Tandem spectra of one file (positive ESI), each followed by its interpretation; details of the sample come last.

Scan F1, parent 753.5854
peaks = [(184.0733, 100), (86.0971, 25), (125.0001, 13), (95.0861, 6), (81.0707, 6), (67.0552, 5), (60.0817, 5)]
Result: By mass alone: 95.0861 C7H11+, 86.0971 C5H12N+, 81.0707 C6H9+. tR 19.9 min.

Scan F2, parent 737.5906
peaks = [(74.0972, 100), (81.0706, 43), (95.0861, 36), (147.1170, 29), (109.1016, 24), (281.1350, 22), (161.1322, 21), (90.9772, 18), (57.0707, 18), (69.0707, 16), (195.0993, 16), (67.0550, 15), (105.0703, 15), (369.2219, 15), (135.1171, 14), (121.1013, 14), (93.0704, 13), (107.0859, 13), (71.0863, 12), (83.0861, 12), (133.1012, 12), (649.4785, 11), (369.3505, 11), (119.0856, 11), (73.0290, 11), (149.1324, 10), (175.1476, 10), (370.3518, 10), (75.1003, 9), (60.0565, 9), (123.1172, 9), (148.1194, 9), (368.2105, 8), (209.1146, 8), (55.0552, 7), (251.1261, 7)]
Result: By mass alone: 123.1172 C9H15+, 119.0856 C9H11+, 109.1016 C8H13+, 107.0859 C8H11+, 105.0703 C8H9+, 95.0861 C7H11+, 93.0704 C7H9+, 83.0861 C6H11+, 81.0706 C6H9+, 74.0972 C4H12N+, 73.0290 C3H5O2+. tR 20.3 min.

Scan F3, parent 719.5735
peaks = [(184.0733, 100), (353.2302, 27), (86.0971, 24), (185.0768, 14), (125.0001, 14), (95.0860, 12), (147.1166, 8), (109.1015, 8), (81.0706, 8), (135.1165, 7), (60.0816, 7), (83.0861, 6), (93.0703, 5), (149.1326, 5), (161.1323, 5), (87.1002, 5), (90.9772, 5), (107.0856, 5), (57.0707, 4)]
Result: By mass alone: 149.1326 C11H17+, 109.1015 C8H13+, 95.0860 C7H11+, 93.0703 C7H9+, 86.0971 C5H12N+, 83.0861 C6H11+, 81.0706 C6H9+. tR 20.8 min.

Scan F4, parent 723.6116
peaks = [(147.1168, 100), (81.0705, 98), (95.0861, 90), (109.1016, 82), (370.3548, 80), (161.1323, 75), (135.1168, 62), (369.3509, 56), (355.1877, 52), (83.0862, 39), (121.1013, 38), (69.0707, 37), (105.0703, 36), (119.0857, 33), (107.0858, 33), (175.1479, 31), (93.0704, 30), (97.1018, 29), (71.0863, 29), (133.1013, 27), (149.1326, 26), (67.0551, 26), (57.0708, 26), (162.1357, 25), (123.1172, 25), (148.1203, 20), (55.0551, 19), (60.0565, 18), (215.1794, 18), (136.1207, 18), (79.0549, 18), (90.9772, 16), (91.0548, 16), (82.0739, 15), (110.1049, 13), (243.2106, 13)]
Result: Tentatively the lipid CE 20:4;O2 (C47H76O4, [M+NH4]+). The selected precursor is its M+1 isotope peak. Confidence 0.60. tR 20.8 min.

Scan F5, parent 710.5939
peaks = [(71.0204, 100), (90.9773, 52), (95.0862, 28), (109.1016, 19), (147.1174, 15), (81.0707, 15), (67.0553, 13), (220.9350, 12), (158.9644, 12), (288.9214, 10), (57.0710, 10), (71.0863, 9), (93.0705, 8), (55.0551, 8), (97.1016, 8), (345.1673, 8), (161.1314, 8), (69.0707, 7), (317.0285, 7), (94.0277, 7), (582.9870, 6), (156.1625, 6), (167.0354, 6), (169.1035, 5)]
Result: By mass alone: 109.1016 C8H13+, 97.1016 C7H13+, 95.0862 C7H11+, 93.0705 C7H9+, 81.0707 C6H9+. tR 20.8 min.

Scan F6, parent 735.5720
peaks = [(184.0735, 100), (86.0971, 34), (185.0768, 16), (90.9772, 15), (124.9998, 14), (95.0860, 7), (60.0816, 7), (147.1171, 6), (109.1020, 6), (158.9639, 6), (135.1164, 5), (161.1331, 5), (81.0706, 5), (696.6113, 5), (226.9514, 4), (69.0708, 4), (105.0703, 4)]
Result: By mass alone: 109.1020 C8H13+, 95.0860 C7H11+, 86.0971 C5H12N+. tR 21.1 min.

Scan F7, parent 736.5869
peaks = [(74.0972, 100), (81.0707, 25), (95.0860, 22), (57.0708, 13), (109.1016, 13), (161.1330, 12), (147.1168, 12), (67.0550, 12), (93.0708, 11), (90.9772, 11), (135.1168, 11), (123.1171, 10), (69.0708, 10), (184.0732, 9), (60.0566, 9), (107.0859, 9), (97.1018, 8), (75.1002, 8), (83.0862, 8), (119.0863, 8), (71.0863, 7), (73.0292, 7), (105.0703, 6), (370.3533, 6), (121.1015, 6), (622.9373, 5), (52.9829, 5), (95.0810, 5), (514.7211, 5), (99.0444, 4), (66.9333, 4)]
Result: Ranked ion formulas (unconfirmed): C47H78NO5+ (56% of fragment height). Assuming C47H78NO5+: fragments: 123.1171 C9H15+, 119.0863 C9H11+, 109.1016 C8H13+, 107.0859 C8H11+, 105.0703 C8H9+, 99.0444 C5H7O2+, 97.1018 C7H13+, 95.0860 C7H11+, 93.0708 C7H9+, 83.0862 C6H11+, 81.0707 C6H9+, 73.0292 C3H5O2+, 71.0863 C5H11+, 69.0708 C5H9+, 67.0550 C5H7+, 57.0708 C4H9+. tR 21.2 min.

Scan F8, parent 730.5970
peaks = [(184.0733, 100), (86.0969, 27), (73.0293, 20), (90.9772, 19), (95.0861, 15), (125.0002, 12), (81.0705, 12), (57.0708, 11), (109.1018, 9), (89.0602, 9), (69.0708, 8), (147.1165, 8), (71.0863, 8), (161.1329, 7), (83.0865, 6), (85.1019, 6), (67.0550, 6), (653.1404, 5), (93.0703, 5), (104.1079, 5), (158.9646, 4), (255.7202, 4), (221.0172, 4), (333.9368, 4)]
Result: By mass alone: 109.1018 C8H13+, 95.0861 C7H11+, 93.0703 C7H9+, 89.0602 C4H9O2+, 86.0969 C5H12N+, 85.1019 C6H13+, 81.0705 C6H9+, 71.0863 C5H11+. tR 21.3 min.

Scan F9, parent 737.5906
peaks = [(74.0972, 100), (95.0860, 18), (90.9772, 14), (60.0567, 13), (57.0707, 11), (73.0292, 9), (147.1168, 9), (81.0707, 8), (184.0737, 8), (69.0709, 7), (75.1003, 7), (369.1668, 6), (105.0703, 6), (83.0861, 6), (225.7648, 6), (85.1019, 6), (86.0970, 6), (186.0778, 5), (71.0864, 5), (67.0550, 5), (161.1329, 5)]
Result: By mass alone: 105.0703 C8H9+, 95.0860 C7H11+, 86.0970 C5H12N+, 85.1019 C6H13+, 83.0861 C6H11+, 74.0972 C4H12N+, 67.0550 C5H7+. tR 21.3 min.

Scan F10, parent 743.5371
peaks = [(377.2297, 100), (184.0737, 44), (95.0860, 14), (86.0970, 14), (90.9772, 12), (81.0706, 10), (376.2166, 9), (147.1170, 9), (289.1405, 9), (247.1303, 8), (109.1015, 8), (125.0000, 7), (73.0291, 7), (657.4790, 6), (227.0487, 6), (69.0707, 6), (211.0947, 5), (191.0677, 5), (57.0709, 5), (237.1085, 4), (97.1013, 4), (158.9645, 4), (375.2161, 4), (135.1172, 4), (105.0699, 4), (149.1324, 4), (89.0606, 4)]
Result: By mass alone: 109.1015 C8H13+, 95.0860 C7H11+, 86.0970 C5H12N+, 81.0706 C6H9+, 73.0291 C3H5O2+. tR 21.5 min.

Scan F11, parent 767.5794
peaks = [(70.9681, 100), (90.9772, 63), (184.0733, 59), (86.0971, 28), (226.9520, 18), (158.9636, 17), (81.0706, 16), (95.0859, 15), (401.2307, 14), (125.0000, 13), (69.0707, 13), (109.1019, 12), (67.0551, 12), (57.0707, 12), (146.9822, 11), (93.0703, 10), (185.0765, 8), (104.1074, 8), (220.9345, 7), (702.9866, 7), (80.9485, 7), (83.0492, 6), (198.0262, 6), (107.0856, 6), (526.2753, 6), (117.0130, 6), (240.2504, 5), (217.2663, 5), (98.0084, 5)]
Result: By mass alone: 109.1019 C8H13+, 107.0856 C8H11+, 104.1074 C5H14NO+, 95.0859 C7H11+, 93.0703 C7H9+, 86.0971 C5H12N+, 83.0492 C5H7O+, 81.0706 C6H9+. tR 21.8 min.

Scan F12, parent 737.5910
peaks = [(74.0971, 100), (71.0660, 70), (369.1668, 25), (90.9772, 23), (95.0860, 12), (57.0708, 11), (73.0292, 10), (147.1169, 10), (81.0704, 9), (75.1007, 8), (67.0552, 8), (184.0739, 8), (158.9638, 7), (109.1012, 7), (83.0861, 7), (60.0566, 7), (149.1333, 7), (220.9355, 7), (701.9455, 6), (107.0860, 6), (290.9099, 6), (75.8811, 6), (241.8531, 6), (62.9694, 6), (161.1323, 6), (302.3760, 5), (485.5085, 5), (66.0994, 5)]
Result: By mass alone: 149.1333 C11H17+, 109.1012 C8H13+, 107.0860 C8H11+, 95.0860 C7H11+, 83.0861 C6H11+, 81.0704 C6H9+, 74.0971 C4H12N+. tR 22.0 min.

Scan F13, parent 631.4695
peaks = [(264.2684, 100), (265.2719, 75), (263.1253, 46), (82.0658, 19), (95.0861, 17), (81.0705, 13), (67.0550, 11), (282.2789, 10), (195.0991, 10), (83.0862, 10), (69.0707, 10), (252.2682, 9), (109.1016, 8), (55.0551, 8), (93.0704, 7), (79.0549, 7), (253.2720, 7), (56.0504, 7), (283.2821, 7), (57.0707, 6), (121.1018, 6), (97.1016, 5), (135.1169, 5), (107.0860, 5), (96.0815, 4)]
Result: By mass alone: 109.1016 C8H13+, 97.1016 C7H13+, 95.0861 C7H11+, 93.0704 C7H9+, 83.0862 C6H11+, 82.0658 C5H8N+, 81.0705 C6H9+, 79.0549 C6H7+. tR 22.2 min.

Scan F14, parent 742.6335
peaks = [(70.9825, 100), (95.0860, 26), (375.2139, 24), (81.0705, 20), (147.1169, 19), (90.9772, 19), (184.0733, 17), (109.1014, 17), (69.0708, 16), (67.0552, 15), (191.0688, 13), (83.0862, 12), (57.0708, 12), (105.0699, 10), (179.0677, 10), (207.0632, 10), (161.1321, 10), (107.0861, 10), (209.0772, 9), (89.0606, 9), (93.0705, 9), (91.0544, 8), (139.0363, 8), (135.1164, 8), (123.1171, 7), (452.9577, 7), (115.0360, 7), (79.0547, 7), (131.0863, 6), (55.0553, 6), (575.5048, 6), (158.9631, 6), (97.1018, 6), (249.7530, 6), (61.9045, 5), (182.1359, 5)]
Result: By mass alone: 131.0863 C10H11+, 123.1171 C9H15+, 109.1014 C8H13+, 107.0861 C8H11+, 105.0699 C8H9+, 97.1018 C7H13+, 95.0860 C7H11+, 93.0705 C7H9+, 91.0544 C7H7+, 83.0862 C6H11+, 81.0705 C6H9+, 79.0547 C6H7+. tR 22.4 min.

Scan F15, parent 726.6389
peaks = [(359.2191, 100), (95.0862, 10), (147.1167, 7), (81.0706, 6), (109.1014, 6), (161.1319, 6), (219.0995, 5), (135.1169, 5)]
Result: By mass alone: 109.1014 C8H13+, 95.0862 C7H11+, 81.0706 C6H9+. tR 22.7 min.

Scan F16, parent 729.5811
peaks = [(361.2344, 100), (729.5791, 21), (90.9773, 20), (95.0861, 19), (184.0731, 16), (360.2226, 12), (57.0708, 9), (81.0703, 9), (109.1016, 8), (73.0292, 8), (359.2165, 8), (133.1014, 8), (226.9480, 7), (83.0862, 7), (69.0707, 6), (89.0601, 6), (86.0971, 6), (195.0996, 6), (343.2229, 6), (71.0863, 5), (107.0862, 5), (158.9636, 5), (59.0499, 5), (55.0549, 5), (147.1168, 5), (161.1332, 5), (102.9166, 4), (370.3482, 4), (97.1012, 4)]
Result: By mass alone: 109.1016 C8H13+, 107.0862 C8H11+, 95.0861 C7H11+, 89.0601 C4H9O2+, 86.0971 C5H12N+, 83.0862 C6H11+, 81.0703 C6H9+, 73.0292 C3H5O2+. tR 22.8 min.

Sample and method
Organism listed for the study: Homo sapiens
Mass spectrometer: Q Exactive Plus
Study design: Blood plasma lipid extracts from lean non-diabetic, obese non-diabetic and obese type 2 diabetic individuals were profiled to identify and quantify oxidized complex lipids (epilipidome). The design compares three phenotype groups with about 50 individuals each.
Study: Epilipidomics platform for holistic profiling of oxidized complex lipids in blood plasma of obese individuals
